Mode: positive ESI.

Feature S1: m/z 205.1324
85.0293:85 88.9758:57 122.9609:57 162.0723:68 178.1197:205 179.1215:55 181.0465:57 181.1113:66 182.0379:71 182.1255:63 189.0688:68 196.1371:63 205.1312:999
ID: Ion formula C10H18N2NaO+; adduct and structure open. This scan alone may not settle the call. tR 3.0 min.

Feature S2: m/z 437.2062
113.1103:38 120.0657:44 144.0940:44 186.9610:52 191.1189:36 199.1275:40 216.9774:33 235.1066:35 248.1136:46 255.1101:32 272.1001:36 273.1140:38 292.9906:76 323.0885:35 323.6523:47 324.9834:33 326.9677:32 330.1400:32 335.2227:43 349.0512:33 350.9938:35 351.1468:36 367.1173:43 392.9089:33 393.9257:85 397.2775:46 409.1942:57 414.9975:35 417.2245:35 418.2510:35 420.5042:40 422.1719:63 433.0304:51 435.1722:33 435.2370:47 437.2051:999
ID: Ion formula probably C23H30N2NaO5+. This scan alone may not settle the call. tR 3.0 min.

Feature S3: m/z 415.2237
85.0277:41[C4H5O2+] 104.0420:50 107.0554:43 137.0569:145[C3H9N2O4+] 149.0555:57[C4H9N2O4+] 172.0970:50[C8H14NO3+] 207.0773:63[C10H11N2O3+] 220.1351:304[C13H18NO2+] 226.1162:45 229.1039:46 229.2330:55 232.9718:43 237.1604:170[C13H21N2O2+] 238.1693:82 245.1839:38 249.1598:52[C14H21N2O2+] 250.1438:241[C14H20NO3+] 251.1516:38 258.1454:39 267.1717:254[C14H23N2O3+] 268.1624:45 295.9290:45 305.0208:41 305.8271:46 308.9542:55 311.1731:48 328.0051:54 349.2223:39 355.2353:39 357.0726:43 371.9953:41 373.9753:52 400.0713:39 408.0435:48 413.1117:46 415.2232:999[C23H31N2O5+ precursor]
ID: Ion formula probably C23H31N2O5+. This scan alone may not settle the call. Estimated probability 0.76. tR 3.1 min.

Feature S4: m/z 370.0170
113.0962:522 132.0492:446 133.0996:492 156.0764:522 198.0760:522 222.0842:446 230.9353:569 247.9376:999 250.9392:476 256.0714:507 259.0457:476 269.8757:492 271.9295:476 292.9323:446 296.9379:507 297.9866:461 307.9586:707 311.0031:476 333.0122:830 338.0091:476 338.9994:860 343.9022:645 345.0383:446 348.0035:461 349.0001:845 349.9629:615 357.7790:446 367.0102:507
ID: Ion formula probably C16H13NNaO4S2+. This ion alone may not settle the call. Some main peaks are unassigned, so the spectrum may be mixed. tR 3.1 min.

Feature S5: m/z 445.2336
122.0342:39 137.0605:322[C8H9O2+] 138.0611:70 151.0782:45 158.0785:20 169.8717:22 181.0799:19 187.1102:23 188.9162:25 198.9648:30 204.1161:28 249.1494:29[C15H21O3+] 250.1143:59 250.1466:241 251.1483:41 267.1715:317[C14H23N2O3+] 268.1682:32[C18H22NO+] 270.1061:21 281.1211:25 291.9355:22 310.9489:21 321.0082:27 331.0984:26 332.9945:40 334.0049:27 353.1805:22 365.1196:19 373.9842:20 391.0905:18 400.9399:23 416.1876:35 422.9744:40 428.1138:19 435.0883:32 442.6637:18 445.2324:999[C24H33N2O6+ precursor]
ID: Likely formula C24H32N2O6 ([M+H]+, ion C24H33N2O6+). Estimated probability 0.80. tR 3.1 min.
Ranked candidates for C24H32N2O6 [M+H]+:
- 0.39 JBIR-94, COc1cc(CCC(=O)NCCCCNC(=O)CCc2ccc(O)c(OC)c2)ccc1O
- 0.61 not listed

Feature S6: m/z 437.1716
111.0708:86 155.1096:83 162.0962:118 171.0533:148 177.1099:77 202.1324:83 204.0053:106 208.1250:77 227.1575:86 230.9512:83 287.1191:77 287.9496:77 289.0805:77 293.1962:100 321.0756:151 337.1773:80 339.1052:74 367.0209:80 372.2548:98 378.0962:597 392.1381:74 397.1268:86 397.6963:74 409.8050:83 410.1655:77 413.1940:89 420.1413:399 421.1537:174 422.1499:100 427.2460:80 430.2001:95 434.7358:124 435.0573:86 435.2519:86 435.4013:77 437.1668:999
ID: Formula candidates: C16H29N4O8S+, score 0.09. Neutral losses: C3H9N to 378.0962. tR 3.2 min.

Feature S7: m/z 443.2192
115.0704:109 117.0335:143[C8H5O+] 134.0404:90 138.0636:78 140.0679:90 145.0264:93 146.0307:146 170.9974:72 177.0563:999 178.0668:84 199.0945:62 213.1202:81 216.0773:87 236.9313:90 250.1467:140 252.0670:84[C15H10NO3+] 253.0477:100 267.1718:613[C14H23N2O3+] 268.1793:106 268.9960:62 284.9274:68 288.9275:81 290.8148:103 293.1528:202[C20H21O2+] 331.0526:75 343.1960:68 348.9664:87 364.8884:68 372.0776:68 381.1476:93[C21H21N2O5+] 390.0268:68 402.1956:90 415.3185:75 417.2731:90 427.2180:103 443.2197:330[C24H31N2O6+ precursor]
ID: Ion formula probably C24H31N2O6+. Estimated probability 0.80. tR 3.3 min.

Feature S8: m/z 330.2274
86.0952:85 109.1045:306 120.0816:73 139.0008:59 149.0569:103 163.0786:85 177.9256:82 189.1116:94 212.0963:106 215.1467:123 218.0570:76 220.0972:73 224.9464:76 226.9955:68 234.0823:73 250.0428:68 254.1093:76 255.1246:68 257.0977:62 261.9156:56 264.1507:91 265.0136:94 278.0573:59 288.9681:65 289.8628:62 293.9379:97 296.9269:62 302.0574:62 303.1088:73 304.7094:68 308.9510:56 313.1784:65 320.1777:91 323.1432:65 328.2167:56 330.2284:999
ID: Ion formula probably C17H32NO5+. This scan alone may not settle the call. tR 3.3 min.

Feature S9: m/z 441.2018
117.0351:141 117.0574:126 120.0853:82 145.0300:474 147.0397:75[C4H7N2O4+] 176.9401:82 177.0544:999[C10H9O3+] 178.0543:116 179.0624:69 183.9733:75 194.0867:69 195.0822:69 196.0424:82 221.0515:91 226.1154:82 226.9526:63 246.9308:141 248.1242:151 265.1541:559[C14H21N2O3+] 278.8164:107 278.8976:75 296.0158:75 299.0251:72 312.9465:72 335.0012:63 339.2240:101 350.6512:69 397.4065:116 397.8847:66 409.8153:132 411.5058:82 415.9165:82 419.3795:79 424.3007:82 438.2507:88 439.2267:72
ID: [M+H]+ of C24H28N2O6; probably Diferuloyl putrescine, COc1cc(C=CC(=O)NCCCCNC(=O)C=Cc2ccc(O)c(OC)c2)ccc1O or a near isomer. Estimated probability 0.74. tR 3.5 min.
Ranked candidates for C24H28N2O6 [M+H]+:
- 0.45 Diferuloyl putrescine, COc1cc(C=CC(=O)NCCCCNC(=O)C=Cc2ccc(O)c(OC)c2)ccc1O
- 0.13 COc1ccc(C=CC(=O)NCCCCNC(=O)C=Cc2ccc(OC)c(O)c2)cc1O
- 0.04 COc1cc(C=CC(=O)NCCCCNC(=O)C=Cc2cccc(O)c2OC)ccc1O
- 0.03 COc1cc(C=CC(=O)N(CCCCN)C(=O)C=Cc2ccc(O)c(OC)c2)ccc1O
- 0.35 not listed

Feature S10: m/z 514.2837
124.0812:91 126.0199:206[C5H4NO3+] 146.1038:110 182.0246:78 183.1173:156[C14H15+] 197.1382:107 199.1434:102 209.1359:156[C13H21S+] 210.1434:83 227.1458:337[C13H23OS+] 265.1986:136[C17H29S+] 270.1844:78[C18H24NO+] 280.1850:86 317.2260:193[C24H29+] 335.2413:383 336.2427:115 353.2139:97 353.2493:211 354.2454:143 371.2475:110 386.0622:81 421.2259:97[C20H37O7S+] 439.8754:102 453.7451:86 460.2480:258 461.2466:83 471.4541:86 478.2598:746[C26H40NO5S+] 479.2805:164 480.2599:117 489.4747:97 496.2140:125 496.2709:999[C26H42NO6S+] 497.2764:378 498.2652:91 514.2839:269[C26H44NO7S+ precursor]
ID: Likely formula C26H43NO7S ([M+H]+, ion C26H44NO7S+). Estimated probability 0.70. tR 3.5 min.
Ranked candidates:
- 0.21 7-oxo-taurodeoxycholate, CC(CCC(=O)NCCS(=O)(=O)O)C1CCC2C3C(=O)CC4CC(O)CCC4(C)C3CC(O)C12C as [M+H]+
- 0.03 CC(CCC(=O)NCCS(=O)(=O)O)C1CCC2C3C(O)CC4C(O)C(O)CCC4(C)C3CC(O)C12C as [M+H-H2O]+
- 0.76 not listed

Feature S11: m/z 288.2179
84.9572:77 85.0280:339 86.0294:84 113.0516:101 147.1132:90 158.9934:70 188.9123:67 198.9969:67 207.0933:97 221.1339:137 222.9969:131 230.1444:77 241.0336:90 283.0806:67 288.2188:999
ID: Ion formula probably C15H30NO4+. tR 3.6 min.

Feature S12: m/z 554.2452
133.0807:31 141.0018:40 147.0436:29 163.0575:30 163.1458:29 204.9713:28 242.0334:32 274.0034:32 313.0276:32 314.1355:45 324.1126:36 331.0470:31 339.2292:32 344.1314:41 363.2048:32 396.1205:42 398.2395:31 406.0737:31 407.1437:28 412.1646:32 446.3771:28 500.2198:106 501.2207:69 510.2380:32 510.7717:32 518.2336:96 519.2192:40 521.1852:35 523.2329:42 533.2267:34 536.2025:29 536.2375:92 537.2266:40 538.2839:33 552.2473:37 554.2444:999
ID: Formula candidates: C25H42NNaO9P+, score 0.12. Neutral losses: H2O to 536.2375. tR 3.8 min.

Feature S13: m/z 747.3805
135.1122:59 183.1200:70 185.1325:54[C14H17+] 193.1214:54[C12H17O2+] 213.1658:66 220.1022:90 228.1407:54 265.0669:54 269.1237:70[C10H21O8+] 273.1807:52 337.1120:63[C13H21O10+] 353.9615:90 355.2632:628[C24H35O2+] 356.1368:59 356.2650:227 357.2989:54[C21H41O4+] 373.2715:999[C24H37O3+] 374.2836:215 382.9527:52 391.2809:154 419.0790:59[C16H19O13+] 427.2707:55[C23H39O7+] 491.2123:61[C22H35O12+] 492.5390:79 498.5346:52 582.0118:52 630.5463:55 634.1513:68 644.0164:59 674.4243:75 685.9388:54 686.8990:54 705.0089:57 730.6193:57 744.6764:109 745.2948:59
ID: Likely formula C36H58O16 ([M+H]+, ion C36H59O16+). Estimated probability 0.75. tR 3.9 min.

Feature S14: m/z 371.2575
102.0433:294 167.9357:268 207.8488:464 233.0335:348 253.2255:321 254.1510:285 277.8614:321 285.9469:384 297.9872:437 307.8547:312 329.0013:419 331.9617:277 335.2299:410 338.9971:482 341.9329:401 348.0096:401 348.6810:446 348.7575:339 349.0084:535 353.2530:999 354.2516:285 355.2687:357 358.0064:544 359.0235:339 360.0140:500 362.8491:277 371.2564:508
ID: Ion formula C24H35O3+; adduct and structure open. This scan alone may not settle the call. Some main peaks are unassigned, so the spectrum may be mixed. tR 3.9 min.

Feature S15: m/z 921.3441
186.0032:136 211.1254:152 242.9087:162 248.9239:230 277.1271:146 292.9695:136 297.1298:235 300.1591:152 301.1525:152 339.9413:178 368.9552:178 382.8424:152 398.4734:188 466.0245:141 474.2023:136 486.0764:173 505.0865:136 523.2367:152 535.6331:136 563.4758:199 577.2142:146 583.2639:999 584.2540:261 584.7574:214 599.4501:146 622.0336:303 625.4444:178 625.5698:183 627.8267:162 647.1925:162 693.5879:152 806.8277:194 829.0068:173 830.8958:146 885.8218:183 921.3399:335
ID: Ion formula probably C42H58NaO21+. This scan alone may not settle the call. Some main peaks are unassigned, so the spectrum may be mixed. tR 3.9 min.

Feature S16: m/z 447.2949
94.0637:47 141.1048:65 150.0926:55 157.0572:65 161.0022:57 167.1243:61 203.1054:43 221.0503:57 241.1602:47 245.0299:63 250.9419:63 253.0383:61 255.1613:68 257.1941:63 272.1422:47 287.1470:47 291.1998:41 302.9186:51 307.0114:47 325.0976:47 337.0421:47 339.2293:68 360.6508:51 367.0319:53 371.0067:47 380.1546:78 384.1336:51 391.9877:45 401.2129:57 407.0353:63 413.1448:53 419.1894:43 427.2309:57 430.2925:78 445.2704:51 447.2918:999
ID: Ion formula probably C21H44NaO8+. This ion alone may not settle the call. tR 3.9 min.

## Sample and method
Organism or sample type: Homo sapiens
Instrument: impact
Extract: ethanol-water (9:1)
Method: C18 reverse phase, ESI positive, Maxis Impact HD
Material: feces
Clinical group: healthy
Time: day 2
Project: Malawi Legume Study
Tags: Stool, metabolomics
